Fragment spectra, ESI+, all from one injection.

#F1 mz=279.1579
94.9963	16
109.1010	17
116.1292	12
122.8699	13
147.1159	16
149.0231	999	C8H5O3+
150.0490	13
158.0196	14
227.9503	14
261.2209	23
-> [M+H]+ of C16H22O4; a weak lead is Dibutyl phthalate, CCCCOC(=O)c1ccccc1C(=O)OCCCC or something close to it. Class: Benzene and substituted derivatives. Eluted at 1542 s.
Structure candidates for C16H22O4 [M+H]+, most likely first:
- Dibutyl phthalate, CCCCOC(=O)c1ccccc1C(=O)OCCCC 51%
- Diisobutyl phthalate, CC(C)COC(=O)c1ccccc1C(=O)OCC(C)C 7%
- MEHP, CCCCC(CC)COC(=O)c1ccccc1C(=O)O 5%
- not listed 37%

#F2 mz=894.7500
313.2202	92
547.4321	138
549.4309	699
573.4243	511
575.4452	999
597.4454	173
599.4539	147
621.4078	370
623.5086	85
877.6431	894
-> Best ion formula, uncertain: C57H100NO6+. Some main peaks are unassigned, so the spectrum may be mixed. Eluted at 1596 s.

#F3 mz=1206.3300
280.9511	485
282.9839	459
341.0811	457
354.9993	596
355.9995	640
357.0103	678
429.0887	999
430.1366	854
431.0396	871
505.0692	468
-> Reads as siloxane background ion. A better scan would help confirm this. Eluted at 1540 s.

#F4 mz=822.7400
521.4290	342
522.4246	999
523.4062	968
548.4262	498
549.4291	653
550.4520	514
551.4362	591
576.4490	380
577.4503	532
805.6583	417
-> Best ion formula, uncertain: C51H98NO6+. What was isolated is the M+2 isotope of that ion. Eluted at 1616 s.

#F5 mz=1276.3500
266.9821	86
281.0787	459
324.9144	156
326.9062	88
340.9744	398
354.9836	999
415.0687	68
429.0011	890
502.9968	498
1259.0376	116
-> Reads as siloxane background ion. A better scan would help confirm this. Eluted at 1560 s.

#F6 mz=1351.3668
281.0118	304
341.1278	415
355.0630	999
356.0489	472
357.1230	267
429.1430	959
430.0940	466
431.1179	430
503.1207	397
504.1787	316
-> Reads as siloxane background ion. A better scan would help confirm this. Eluted at 1574 s.

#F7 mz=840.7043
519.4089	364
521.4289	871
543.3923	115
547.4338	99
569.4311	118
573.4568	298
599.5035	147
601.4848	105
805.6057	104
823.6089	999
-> Best ion formula, uncertain: C53H94NO6+. Some main peaks are unassigned, so the spectrum may be mixed. Eluted at 1552 s.

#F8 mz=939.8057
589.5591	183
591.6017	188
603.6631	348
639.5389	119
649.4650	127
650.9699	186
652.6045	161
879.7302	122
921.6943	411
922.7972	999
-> Best ion formula, uncertain: C59H107N2O6+. This ion alone may not settle the call. Eluted at 1624 s.

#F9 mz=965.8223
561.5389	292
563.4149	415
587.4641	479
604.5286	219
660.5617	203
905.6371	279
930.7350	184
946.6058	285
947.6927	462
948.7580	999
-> Best ion formula, uncertain: C61H109N2O6+. This ion alone may not settle the call. Eluted at 1640 s.

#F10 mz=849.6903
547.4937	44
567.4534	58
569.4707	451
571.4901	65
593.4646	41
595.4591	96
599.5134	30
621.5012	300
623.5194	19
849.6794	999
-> Ion formula C53H94NaO6+; adduct and structure open. A better scan would help confirm this. Eluted at 1593 s.

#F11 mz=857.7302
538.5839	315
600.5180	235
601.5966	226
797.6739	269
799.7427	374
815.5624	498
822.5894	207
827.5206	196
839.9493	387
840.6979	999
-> Best ion formula, uncertain: C53H97N2O6+. This ion alone may not settle the call. Eluted at 1562 s.

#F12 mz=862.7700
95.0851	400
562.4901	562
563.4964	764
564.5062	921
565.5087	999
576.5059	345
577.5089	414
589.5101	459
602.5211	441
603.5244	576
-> Best ion formula, uncertain: C54H102NO6+. What was isolated is the M+2 isotope of that ion. Eluted at 1634 s.

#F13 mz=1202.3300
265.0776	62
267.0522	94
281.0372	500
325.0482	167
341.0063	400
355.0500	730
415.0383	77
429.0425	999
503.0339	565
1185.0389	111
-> Reads as siloxane background ion. A better scan would help confirm this. Eluted at 1539 s.

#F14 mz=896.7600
95.0851	247	C7H11+
109.1010	150	C8H13+
121.1010	107	C9H13+
123.1167	127	C9H15+
263.2368	215	C18H31O+
264.2401	81
337.2735	88	C21H37O3+
599.5032	745	C39H67O4+
600.5064	999
880.7460	138	C57H100O6+•
-> Best ion formula, uncertain: C57H102NO6+. Eluted at 1594 s.

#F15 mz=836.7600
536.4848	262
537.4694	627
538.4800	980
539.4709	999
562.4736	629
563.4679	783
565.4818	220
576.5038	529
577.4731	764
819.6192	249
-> Best ion formula, uncertain: C52H100NO6+. What was isolated is the M+2 isotope of that ion. Eluted at 1636 s.

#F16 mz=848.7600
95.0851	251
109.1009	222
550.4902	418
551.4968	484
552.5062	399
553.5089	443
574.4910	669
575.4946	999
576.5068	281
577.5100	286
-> Ion formula C53H100NO6+; adduct and structure open. What was isolated is the M+2 isotope of that ion. Eluted at 1629 s.

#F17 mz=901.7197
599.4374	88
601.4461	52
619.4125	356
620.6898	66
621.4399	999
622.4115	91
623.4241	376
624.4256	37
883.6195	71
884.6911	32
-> Ion formula C57H98NaO6+; adduct and structure open. A better scan would help confirm this. Eluted at 1599 s.

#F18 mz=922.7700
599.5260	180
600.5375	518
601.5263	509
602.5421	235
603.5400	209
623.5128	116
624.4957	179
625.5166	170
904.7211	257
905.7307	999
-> Best ion formula, uncertain: C59H102NO6+. What was isolated is the M+2 isotope of that ion. Eluted at 1591 s.

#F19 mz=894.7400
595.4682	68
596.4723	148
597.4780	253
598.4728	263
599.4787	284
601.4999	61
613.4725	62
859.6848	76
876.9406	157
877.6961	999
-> Best ion formula, uncertain: C57H98NO6+. What was isolated is the M+2 isotope of that ion. Eluted at 1548 s.

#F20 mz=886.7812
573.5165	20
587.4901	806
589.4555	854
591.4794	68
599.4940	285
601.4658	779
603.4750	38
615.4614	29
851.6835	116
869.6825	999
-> Best ion formula, uncertain: C56H104NO6+. Some main peaks are unassigned, so the spectrum may be mixed. Eluted at 1633 s.

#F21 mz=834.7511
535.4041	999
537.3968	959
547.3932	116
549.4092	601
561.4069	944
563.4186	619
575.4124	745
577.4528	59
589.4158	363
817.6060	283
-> Best ion formula, uncertain: C52H100NO6+. Some main peaks are unassigned, so the spectrum may be mixed. Eluted at 1630 s.

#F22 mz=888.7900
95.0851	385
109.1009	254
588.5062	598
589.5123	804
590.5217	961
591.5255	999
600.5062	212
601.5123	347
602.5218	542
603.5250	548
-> Ion formula C56H104NO6+; adduct and structure open. What was isolated is the M+2 isotope of that ion. Eluted at 1636 s.

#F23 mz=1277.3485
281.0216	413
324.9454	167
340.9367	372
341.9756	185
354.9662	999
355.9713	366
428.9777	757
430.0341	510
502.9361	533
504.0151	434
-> Reads as siloxane background ion. A better scan would help confirm this. Eluted at 1557 s.

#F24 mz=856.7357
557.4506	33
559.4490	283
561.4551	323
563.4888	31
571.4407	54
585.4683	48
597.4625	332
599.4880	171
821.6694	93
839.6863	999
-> Best ion formula, uncertain: C54H98NO6+. Some main peaks are unassigned, so the spectrum may be mixed. Eluted at 1584 s.

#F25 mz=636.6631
97.1009	24
111.1166	15
268.2997	999	C18H38N+
286.3102	162	C18H40NO+
296.3312	27
368.3883	300	C24H50NO+
618.6542	573	C42H84NO+ loss of H2O
636.6667	20	C42H86NO2+ precursor
-> [M+H]+ of C42H85NO2; a weak lead is N-[(2S,3R)-3-hydroxyoctadecan-2-yl]tetracosanamide, CCCCCCCCCCCCCCCCCCCCCCCC(=O)NC(C)C(O)CCCCCCCCCCCCCCC or something close to it. Eluted at 1545 s.
Structure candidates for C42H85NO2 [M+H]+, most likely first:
- N-[(2S,3R)-3-hydroxyoctadecan-2-yl]tetracosanamide, CCCCCCCCCCCCCCCCCCCCCCCC(=O)NC(C)C(O)CCCCCCCCCCCCCCC 53%
- N-(1-hydroxyoctadecan-2-yl)tetracosanamide, CCCCCCCCCCCCCCCCCCCCCCCC(=O)NC(CO)CCCCCCCCCCCCCCCC 5%
- not listed 42%

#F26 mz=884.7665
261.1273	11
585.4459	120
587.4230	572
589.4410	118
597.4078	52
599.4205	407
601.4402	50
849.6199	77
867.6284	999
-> Best ion formula, uncertain: C56H102NO6+. Some main peaks are unassigned, so the spectrum may be mixed. Eluted at 1609 s.

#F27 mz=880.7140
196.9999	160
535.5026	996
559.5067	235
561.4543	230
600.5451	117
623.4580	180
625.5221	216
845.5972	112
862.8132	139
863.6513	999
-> Best ion formula, uncertain: C52H99NO7P+. A better scan would help confirm this. Eluted at 1586 s.

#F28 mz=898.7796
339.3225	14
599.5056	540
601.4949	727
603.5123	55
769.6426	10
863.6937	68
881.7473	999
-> Ion formula C57H104NO6+; adduct and structure open. Eluted at 1623 s.

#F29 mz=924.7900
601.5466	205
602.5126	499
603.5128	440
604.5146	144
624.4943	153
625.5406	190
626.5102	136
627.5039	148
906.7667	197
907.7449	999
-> Ion formula C59H104NO6+; adduct and structure open. What was isolated is the M+2 isotope of that ion. Eluted at 1619 s.

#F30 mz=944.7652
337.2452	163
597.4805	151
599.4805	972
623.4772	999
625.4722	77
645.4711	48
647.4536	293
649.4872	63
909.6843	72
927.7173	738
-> Best ion formula, uncertain: C61H102NO6+. Some main peaks are unassigned, so the spectrum may be mixed. Eluted at 1576 s.

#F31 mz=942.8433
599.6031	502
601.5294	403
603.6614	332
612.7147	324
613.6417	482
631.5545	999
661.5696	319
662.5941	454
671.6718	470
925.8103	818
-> Ion formula C60H112NO6+; adduct and structure open. Eluted at 1625 s.

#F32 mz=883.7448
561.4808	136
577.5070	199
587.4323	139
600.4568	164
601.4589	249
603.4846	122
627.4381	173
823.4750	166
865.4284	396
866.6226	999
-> Best ion formula, uncertain: C55H99N2O6+. This ion alone may not settle the call. Eluted at 1567 s.

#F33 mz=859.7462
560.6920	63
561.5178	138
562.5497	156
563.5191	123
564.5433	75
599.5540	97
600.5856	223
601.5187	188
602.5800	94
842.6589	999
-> Best ion formula, uncertain: C53H99N2O6+. This ion alone may not settle the call. Eluted at 1588 s.

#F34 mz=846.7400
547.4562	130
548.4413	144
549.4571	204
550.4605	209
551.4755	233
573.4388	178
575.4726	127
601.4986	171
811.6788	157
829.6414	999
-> Best ion formula, uncertain: C53H98NO6+. What was isolated is the M+2 isotope of that ion. Eluted at 1598 s.

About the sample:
Source: Homo sapiens
Mass spectrometer: LTQ Velos ETD
Run details: method: LC-MS/MS lipidomics positive mode; clinical group: undiagnosed disease network participant (proband or relative); material: blood plasma
Title: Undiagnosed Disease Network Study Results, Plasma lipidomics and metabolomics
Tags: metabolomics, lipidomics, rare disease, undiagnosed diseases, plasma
